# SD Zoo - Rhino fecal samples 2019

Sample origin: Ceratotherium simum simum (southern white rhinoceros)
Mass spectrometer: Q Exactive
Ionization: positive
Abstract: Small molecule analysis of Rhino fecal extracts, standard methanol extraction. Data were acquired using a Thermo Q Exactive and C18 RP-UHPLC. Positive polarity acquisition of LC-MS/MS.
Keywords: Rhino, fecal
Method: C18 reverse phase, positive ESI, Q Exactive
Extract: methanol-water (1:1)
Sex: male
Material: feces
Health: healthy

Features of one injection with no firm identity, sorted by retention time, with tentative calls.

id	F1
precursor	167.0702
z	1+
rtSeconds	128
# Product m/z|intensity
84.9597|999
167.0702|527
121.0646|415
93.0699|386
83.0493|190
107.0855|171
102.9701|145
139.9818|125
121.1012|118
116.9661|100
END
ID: Composition C9H11O3+; not identified further.

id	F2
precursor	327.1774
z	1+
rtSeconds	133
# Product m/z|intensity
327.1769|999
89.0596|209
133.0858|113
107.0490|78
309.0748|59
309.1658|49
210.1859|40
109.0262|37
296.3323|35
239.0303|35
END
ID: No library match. Ranked ion formulas (unconfirmed): C15H28NaO6+ (score 0.39, explains 48%). Fragments with one fitting formula: 133.0858 C6H13O3+, 107.0490 C7H7O+, 89.0596 C4H9O2+.

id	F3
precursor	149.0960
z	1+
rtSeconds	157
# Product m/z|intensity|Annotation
149.0959|999|C10H13O+ (precursor)
122.0191|531|
93.0699|529|C7H9+ loss of C3H4O
107.0855|432|C8H11+ loss of C2H2O
121.0643|422|C8H9O+ loss of C2H4
121.1008|305|C9H13+ loss of CO
131.0853|285|C10H11+ loss of H2O
130.9661|275|
131.0491|234|
79.0543|219|C6H7+ loss of C4H6O
END
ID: Composition C10H13O+; not identified further. (p = 1.00)

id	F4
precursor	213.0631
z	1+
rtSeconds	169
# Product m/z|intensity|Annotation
213.0634|999|C10H10N2NaO2+ (precursor)
119.0491|284|C8H7O+ loss of C2H3N2NaO
91.0542|148|C7H7+ loss of C3H3N2NaO2
84.9595|51|
107.0851|47|
125.0960|44|
79.0874|34|
88.0754|32|
71.0494|31|C4H7O+ loss of C6H3N2NaO
END
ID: C10H10N2NaO2+; most likely C10H10N2O2 as [M+Na]+. No structure assigned. Another ion of the same compound would help confirm this. (p = 0.76)

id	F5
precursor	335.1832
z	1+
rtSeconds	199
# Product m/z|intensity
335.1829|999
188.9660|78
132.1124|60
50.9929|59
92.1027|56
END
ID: Ion formula probably C17H28NaO5+. A better scan would help confirm this.

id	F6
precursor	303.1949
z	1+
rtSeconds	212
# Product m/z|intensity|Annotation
257.1283|999|
243.1739|442|C17H23O+ loss of C2H4O2
303.1938|276|C19H27O3+ (precursor)
285.1845|251|C19H25O2+ loss of H2O
95.0852|240|C7H11+
107.0853|240|C8H11+ loss of C11H16O3
215.1787|225|C16H23+ loss of C3H4O3
225.1641|191|C17H21+ loss of C2H6O3
229.1334|147|
157.1009|145|C12H13+ loss of C7H14O3
END
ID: Ion formula probably C19H27O3+. (p = 0.53)

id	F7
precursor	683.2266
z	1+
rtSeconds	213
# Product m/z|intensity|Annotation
229.0858|999|C14H13O3+
107.0489|238|C7H7O+
135.0439|209|C8H7O2+
119.0487|133|C8H7O+
211.0747|94|C14H11O2+
230.0887|71|
183.0791|64|
239.1951|46|
495.1431|41|C30H23O7+ loss of C12H12O2
215.0681|39|
END
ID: C42H35O9+; most likely C42H34O9 as [M+H]+. No structure assigned. (p = 0.89).
Chance of each structure for C42H34O9 [M+H]+: OC1=CC(C2C(c3ccc(O)cc3)c3c(O)cc4c5c3C2C(c2ccc(O)cc2)c2c(O)cc(O)cc2C5C(c2ccc(O)cc2)O4)CC(O)=C1 (8%) | Oc1ccc(CC2c3c4c(cc(O)c3C(c3ccc(O)cc3)C2c2cc(O)cc(O)c2)OC(c2ccc(O)cc2)C4c2cc(O)cc(O)c2)cc1 (in silico) (6%) | OC1=CC2C(C(O)=C1)C(c1ccc(O)cc1)C1c3c(c(O)cc4c3C2C(c2ccc(O)cc2)O4)C(c2ccc(O)cc2O)C1c1ccc(O)cc1 (4%) | none of these (82%)

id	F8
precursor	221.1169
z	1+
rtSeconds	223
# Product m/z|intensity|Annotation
221.1169|999|C13H17O3+ (precursor)
175.1113|324|C12H15O+ loss of CH2O2
161.0959|114|C11H13O+ loss of C2H4O2
90.9766|113|
161.1324|107|
175.0275|93|
105.0698|86|C8H9+ loss of C5H8O3
133.1013|80|C10H13+ loss of C3H4O3
119.0854|77|C9H11+ loss of C4H6O3
161.0597|68|C10H9O2+ loss of C3H8O
END
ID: C13H17O3+; most likely C13H16O3 as [M+H]+. No structure assigned. (p = 0.84)

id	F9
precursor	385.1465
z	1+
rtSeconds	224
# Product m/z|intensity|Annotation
385.1467|999|C16H26NaO9+ (precursor)
213.0732|353|C8H14NaO5+ loss of C8H12O4
195.0629|304|C8H12NaO4+ loss of C8H14O5
299.1100|293|C12H20NaO7+ loss of C4H6O2
281.0990|249|C12H18NaO6+ loss of C4H8O3
137.0570|83|C6H10NaO2+
123.0409|74|C5H8NaO2+
244.1745|70|
END
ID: [M+Na]+ of C16H26O9, probably CC(O)CC(=O)OC(C)CC(=O)OC(C)CC(=O)OC(C)CC(=O)O. (p = 0.77).
Chance of each structure for C16H26O9 [M+Na]+: CC(O)CC(=O)OC(C)CC(=O)OC(C)CC(=O)OC(C)CC(=O)O (77%) | none of these (23%)

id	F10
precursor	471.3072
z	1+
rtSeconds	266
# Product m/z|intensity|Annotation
102.0913|999|C5H12NO+
471.3087|175|C24H43N2O7+ (precursor)
123.0418|133|
123.1169|112|C9H15+
209.0781|103|
441.9217|70|
249.3019|68|
62.9309|58|
66.0722|52|
END
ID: C24H43N2O7+; most likely C24H42N2O7 as [M+H]+. No structure assigned. A better scan would help confirm this. (p = 0.74)

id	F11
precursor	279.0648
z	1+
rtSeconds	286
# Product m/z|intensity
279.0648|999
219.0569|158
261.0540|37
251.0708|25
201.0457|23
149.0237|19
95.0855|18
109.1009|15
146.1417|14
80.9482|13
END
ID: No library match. No confident formula. Precursor loses H2O to 261.0540, CO to 251.0708. Fragments with one fitting formula: 95.0855 C7H11+.

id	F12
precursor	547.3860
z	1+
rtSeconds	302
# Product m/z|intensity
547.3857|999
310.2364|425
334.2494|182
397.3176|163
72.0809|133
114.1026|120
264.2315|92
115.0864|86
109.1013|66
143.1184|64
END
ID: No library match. No confident formula. Fragments with one fitting formula: 115.0864 C5H11N2O+, 114.1026 C5H12N3+, 109.1013 C8H13+, 72.0809 C4H10N+.

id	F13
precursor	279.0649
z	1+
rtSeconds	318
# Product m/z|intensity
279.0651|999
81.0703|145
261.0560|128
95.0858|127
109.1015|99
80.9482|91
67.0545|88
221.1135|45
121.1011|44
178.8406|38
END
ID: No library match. Ranked ion formulas (unconfirmed): C11H17Cl2N2O2+ (score 0.08, explains 68%). Fragments with one fitting formula: 109.1015 C8H13+, 95.0858 C7H11+, 81.0703 C6H9+, 67.0545 C5H7+.

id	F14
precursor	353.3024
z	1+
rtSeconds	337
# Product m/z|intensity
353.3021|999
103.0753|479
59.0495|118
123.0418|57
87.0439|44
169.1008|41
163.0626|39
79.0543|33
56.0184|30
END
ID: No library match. Ranked ion formulas (unconfirmed): C20H42NaO3+ (score 0.14, explains 83%). Fragments with one fitting formula: 103.0753 C5H11O2+, 87.0439 C4H7O2+, 79.0543 C6H7+, 59.0495 C3H7O+.

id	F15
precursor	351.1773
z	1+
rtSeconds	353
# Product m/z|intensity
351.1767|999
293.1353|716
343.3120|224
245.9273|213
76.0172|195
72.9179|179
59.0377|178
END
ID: Ion formula probably C17H28NaO6+. A better scan would help confirm this.
